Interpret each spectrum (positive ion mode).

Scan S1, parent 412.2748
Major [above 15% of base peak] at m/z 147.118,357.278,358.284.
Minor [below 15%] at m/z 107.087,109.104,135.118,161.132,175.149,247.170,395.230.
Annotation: By mass alone: 135.118 C10H15+, 109.104 C8H13+, 107.087 C8H11+. Observed at 6.4 min.

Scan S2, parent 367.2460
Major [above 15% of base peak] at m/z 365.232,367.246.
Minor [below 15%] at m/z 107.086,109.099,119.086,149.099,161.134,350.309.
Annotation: Candidate ion formulas, none certain: C19H36NaO5+, score 0.14; C21H35O5+, score 0.11. By mass alone: 161.134 C12H17+. Observed at 5.6 min.

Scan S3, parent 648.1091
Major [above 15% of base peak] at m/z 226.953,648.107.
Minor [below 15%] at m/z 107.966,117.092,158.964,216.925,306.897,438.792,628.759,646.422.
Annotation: Likely inorganic or metal-containing ion. A better scan would help confirm this. Estimated probability 0.78. Observed at 11.0 min.

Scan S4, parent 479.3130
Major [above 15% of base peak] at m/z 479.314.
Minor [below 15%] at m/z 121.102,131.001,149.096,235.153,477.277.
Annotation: C29H44NaO4+; most likely C29H44O4 as [M+Na]+. No structure assigned. This ion alone may not settle the call. Estimated probability 0.77. Observed at 6.9 min.

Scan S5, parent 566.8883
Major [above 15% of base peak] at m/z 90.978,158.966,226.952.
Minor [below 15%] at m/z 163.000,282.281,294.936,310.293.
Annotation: Likely inorganic or metal-containing ion. Estimated probability 0.80. Observed at 11.5 min.

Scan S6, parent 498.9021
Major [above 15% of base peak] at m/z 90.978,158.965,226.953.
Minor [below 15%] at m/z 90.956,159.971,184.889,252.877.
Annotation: Likely salt cluster ion: C7H3O10F6Na6+. Estimated probability 0.96. Observed at 12.3 min.

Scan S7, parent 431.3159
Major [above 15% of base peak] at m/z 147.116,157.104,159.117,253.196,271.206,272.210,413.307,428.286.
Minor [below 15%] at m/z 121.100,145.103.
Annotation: C27H43O4+; most likely C27H42O4 as [M+H]+. No structure assigned. Estimated probability 0.80. Observed at 7.0 min.
Possible structures for C27H42O4 [M+H]+ (probability): 5% Isonarthogenin, CC1C2C(CC3C4CC=C5CC(O)CCC5(C)C4CCC32C)OC12CCC(CO)CO2; 5% CC1C2C(CC3C4CCC5CC(O)CCC5(C)C4C=CC32C)OC12CCC(C)(O)CO2; 4% CC(C=O)CCC1(O)OC2CC3C4CC=C5CC(O)CCC5(C)C4CCC3(C)C2C1C; 3% Nuatigenin, CC1C2C(CC3C4CC=C5CC(O)CCC5(C)C4CCC32C)OC12CCC(C)(CO)O2; 3% CC(CCC1OC2CC3C4CC=C5CC(O)CCC5(C)C4CCC3(C)C2C1C)C(=O)O; 80% other

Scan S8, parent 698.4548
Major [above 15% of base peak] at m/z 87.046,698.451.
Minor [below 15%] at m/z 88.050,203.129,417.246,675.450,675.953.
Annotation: Likely siloxane background ion. A better scan would help confirm this. Estimated probability 0.93. Observed at 9.5 min.

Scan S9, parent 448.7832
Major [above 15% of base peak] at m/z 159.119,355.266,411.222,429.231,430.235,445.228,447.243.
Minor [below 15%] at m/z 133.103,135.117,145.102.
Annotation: No confident match or formula. Observed at 5.4 min.

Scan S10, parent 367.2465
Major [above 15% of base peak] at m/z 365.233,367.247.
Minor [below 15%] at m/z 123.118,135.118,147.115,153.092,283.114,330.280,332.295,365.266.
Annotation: By mass alone: 135.118 C10H15+, 123.118 C9H15+. Observed at 5.6 min.

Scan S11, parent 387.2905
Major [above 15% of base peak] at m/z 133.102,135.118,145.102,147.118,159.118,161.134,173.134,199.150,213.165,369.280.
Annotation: Likely COC(=O)CCC(C)C1CCC2C3C(O)C(O)C4CC(O)CCC4(C)C3CCC12C or a close isomer (C25H42O5, [M+H-2H2O]+). Class: Steroids and steroid derivatives. Estimated probability 0.84. Observed at 5.9 min.
Possible structures (probability): 23% COC(=O)CCC(C)C1CCC2C3C(O)C(O)C4CC(O)CCC4(C)C3CCC12C as [M+H-2H2O]+; 8% COC(=O)CCC(C)C1CCC2C3C(O)CC4(O)CC(O)CCC4(C)C3CCC12C as [M+H-2H2O]+; 4% COC(=O)CCC(C)C1CCC2C3CC(=O)C4CC(O)CCC4(C)C3CCC12C as [M+H-H2O]+; 65% other

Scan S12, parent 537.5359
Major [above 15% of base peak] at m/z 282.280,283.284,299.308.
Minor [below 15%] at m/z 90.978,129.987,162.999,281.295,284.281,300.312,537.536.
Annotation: Fragments: 299.308 C18H39N2O+, 282.280 C18H36NO+, 281.295 C18H37N2+. Tentatively N-[2-(hexadecanoylamino)ethyl]hexadecanamide, CCCCCCCCCCCCCCCC(=O)NCCNC(=O)CCCCCCCCCCCCCCC or a related isomer (C34H68N2O2, [M+H]+). Class: Fatty Acyls. Estimated probability 0.68. Observed at 11.7 min.
Possible structures for C34H68N2O2 [M+H]+ (probability): 68% N-[2-(hexadecanoylamino)ethyl]hexadecanamide, CCCCCCCCCCCCCCCC(=O)NCCNC(=O)CCCCCCCCCCCCCCC; 32% other

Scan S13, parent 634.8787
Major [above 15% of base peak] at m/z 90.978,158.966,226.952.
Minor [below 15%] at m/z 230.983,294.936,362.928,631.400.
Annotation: Likely inorganic or metal-containing ion. Estimated probability 0.80. Observed at 11.6 min.

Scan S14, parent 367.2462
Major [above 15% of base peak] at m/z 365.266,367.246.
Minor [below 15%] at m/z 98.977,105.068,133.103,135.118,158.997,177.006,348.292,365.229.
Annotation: By mass alone: 133.103 C10H13+. Observed at 5.8 min.

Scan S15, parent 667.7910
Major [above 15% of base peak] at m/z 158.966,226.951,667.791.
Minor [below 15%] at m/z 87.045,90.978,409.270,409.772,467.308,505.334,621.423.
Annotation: Likely inorganic or metal-containing ion. A better scan would help confirm this. Estimated probability 0.75. Observed at 11.4 min.

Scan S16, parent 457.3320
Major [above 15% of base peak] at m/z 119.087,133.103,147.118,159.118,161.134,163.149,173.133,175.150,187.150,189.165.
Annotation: Peaks explained: 189.165 C14H21+, 187.150 C14H19+, 161.134 C12H17+, 147.118 C11H15+. C29H45O4+; most likely C29H44O4 as [M+H]+. No structure assigned. Estimated probability 0.82. Observed at 5.7 min.
Possible structures for C29H44O4 [M+H]+ (probability): 16% 30-Norhederagenin, C=C1CCC2(C(=O)O)CCC3(C)C(=CCC4C5(C)CCC(O)C(C)(CO)C5CCC43C)C2C1; 4% CC1CCCC2(C(=O)O)CCC3(C)C(=CCC4C5(C)CC(O)C(=O)C(C)(C)C5CCC43C)C12; 80% other

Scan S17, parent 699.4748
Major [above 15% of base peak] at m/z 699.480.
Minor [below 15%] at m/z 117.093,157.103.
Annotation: Best ion formula, uncertain: C37H68N2O8P+. Observed at 9.1 min.

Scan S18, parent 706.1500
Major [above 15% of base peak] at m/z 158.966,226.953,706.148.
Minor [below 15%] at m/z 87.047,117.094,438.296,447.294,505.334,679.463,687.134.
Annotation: By mass alone: 117.094 C6H13O2+, 87.047 C4H7O2+. Observed at 12.1 min.

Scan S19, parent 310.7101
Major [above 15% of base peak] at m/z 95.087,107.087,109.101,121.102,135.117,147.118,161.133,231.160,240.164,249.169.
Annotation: By mass alone: 107.087 C8H11+, 95.087 C7H11+. Observed at 7.6 min.

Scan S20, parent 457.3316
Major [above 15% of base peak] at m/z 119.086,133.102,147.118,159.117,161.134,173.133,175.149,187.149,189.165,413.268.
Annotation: Assigned ions: 147.118 C11H15+, 133.102 C10H13+. Ion formula C29H45O4+; adduct and structure open. Estimated probability 0.91. Observed at 6.1 min.
Possible structures for C29H44O4 [M+H]+ (probability): 14% 30-Norhederagenin, C=C1CCC2(C(=O)O)CCC3(C)C(=CCC4C5(C)CCC(O)C(C)(CO)C5CCC43C)C2C1; 86% other

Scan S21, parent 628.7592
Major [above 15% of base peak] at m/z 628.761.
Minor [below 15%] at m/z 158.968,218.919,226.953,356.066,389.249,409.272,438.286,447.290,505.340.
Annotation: Likely inorganic or metal-containing ion. A better scan would help confirm this. Estimated probability 0.76. Observed at 10.8 min.

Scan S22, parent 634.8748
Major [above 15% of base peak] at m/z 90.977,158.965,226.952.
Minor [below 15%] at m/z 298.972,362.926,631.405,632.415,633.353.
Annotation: Likely inorganic or metal-containing ion. Estimated probability 0.80. Observed at 11.6 min.

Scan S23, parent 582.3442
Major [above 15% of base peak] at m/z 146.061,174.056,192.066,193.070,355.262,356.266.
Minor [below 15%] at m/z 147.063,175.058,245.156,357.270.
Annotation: C34H48NO7+; most likely C34H47NO7 as [M+H]+. No structure assigned. A better scan would help confirm this. Estimated probability 0.82. Observed at 6.5 min.
Possible structures for C34H47NO7 [M+H]+ (probability): 18% CC(CCC(=O)O)C1CCC2C3C(O)CC4CC(OC(=O)CC5C(=O)Nc6ccccc65)CCC4(C)C3CC(O)C12C (in silico); 82% other

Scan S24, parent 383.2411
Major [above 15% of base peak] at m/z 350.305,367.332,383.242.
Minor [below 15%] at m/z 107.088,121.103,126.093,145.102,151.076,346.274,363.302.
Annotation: By mass alone: 121.103 C9H13+, 107.088 C8H11+. Observed at 5.6 min.

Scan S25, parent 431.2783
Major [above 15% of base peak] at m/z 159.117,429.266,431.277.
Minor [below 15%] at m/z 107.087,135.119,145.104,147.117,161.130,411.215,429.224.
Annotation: Best ion formula, uncertain: C24H40NaO5+. Estimated probability 0.54. Observed at 5.4 min.

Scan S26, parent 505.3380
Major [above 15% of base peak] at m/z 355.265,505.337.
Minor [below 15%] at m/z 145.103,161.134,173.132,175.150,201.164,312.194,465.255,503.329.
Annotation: By mass alone: 161.134 C12H17+. Observed at 5.4 min.

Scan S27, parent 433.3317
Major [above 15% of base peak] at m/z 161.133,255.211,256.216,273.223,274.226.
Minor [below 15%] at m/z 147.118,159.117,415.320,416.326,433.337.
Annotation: Tentatively Barbourgenin, CC1C2C(CC3C4CCC5CC(O)CCC5(C)C4CCC32C)OC12CCC(CO)CO2 or a related isomer (C27H44O4, [M+H]+). Estimated probability 0.50. Observed at 7.4 min.

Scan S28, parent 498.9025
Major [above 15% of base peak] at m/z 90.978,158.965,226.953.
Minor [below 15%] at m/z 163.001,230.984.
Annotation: Likely inorganic or metal-containing ion. Estimated probability 0.80. Observed at 12.1 min.

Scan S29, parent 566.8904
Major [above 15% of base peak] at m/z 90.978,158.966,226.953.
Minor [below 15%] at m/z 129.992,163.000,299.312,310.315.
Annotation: Likely inorganic or metal-containing ion. Estimated probability 0.80. Observed at 12.1 min.

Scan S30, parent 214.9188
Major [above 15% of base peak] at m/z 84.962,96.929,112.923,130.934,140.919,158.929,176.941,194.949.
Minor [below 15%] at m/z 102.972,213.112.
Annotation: Likely inorganic or metal-containing ion. Estimated probability 0.80. Observed at 12.4 min.

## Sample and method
Sample origin: Mus musculus
MS platform: maXis
Preparation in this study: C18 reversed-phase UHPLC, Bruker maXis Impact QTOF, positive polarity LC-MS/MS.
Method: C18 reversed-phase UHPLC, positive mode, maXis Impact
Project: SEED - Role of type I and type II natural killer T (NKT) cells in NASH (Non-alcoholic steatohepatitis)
